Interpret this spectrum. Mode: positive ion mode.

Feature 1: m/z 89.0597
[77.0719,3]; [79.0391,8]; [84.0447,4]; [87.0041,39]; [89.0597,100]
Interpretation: Composition C4H9O2+; not identified further. This scan alone may not settle the call. RT = 1.5 min

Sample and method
Organism: Homo sapiens
Acquired on: Q Exactive
Preparation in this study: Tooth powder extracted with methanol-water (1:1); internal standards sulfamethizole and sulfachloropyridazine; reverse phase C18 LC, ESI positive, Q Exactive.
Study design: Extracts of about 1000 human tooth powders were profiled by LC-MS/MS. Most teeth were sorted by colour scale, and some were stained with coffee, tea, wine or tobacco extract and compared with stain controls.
This injection: material: tooth powder; method: C18 reverse phase, ESI positive, Q Exactive; extract: methanol-water (1:1); clinical group: no disease reported
Dataset: phase2 1000 teeth
